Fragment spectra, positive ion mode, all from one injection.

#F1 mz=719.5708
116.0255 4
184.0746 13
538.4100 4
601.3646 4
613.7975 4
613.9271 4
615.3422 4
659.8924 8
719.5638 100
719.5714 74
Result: Tentatively the lipid SM 34:1;O3 (C39H79N2O7P, [M+H]+). Observed at 6.9 min.

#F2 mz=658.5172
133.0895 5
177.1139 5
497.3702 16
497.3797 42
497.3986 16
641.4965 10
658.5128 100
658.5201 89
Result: Best ion formula, uncertain: C37H73NO6P+. This ion alone may not settle the call. Observed at 7.2 min.

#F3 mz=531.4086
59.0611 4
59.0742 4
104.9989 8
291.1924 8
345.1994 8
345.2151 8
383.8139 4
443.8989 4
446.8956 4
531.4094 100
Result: Best ion formula, uncertain: C30H59O5S+. This scan alone may not settle the call. Observed at 7.3 min.

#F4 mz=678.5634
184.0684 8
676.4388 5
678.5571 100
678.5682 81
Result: Best ion formula, uncertain: C37H78N2O6P+. The selected precursor is its M+1 isotope peak. Observed at 8.0 min.

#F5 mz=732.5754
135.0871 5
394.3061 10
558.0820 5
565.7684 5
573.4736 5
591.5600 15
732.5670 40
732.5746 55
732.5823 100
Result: Best ion formula, uncertain: C42H79NNaO7+. This ion alone may not settle the call. Confidence 0.57. Observed at 13.9 min.
Assigned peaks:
m/z 573.4736 C33H65O7+
m/z 732.5670 C42H79NNaO7+ (precursor)
m/z 732.5746 C42H79NNaO7+ (precursor)
m/z 732.5823 C42H79NNaO7+ (precursor)

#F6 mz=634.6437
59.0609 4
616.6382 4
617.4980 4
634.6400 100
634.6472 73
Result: Best ion formula, uncertain: C42H82NO2+. The selected precursor is its M+2 isotope peak. Observed at 14.8 min.

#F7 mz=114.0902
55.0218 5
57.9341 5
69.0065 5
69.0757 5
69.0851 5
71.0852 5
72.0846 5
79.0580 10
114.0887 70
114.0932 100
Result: Best ion formula, uncertain: C6H12NO+. This scan alone may not settle the call. Observed at 18.2 min.

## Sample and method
Source: Homo sapiens
Preparation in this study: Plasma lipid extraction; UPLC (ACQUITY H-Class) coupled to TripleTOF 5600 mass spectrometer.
Material: plasma
Clinical group: healthy control
Title: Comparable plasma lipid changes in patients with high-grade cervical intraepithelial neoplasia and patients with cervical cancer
Keywords: Cervical cancer, Lipid metabolism
Repository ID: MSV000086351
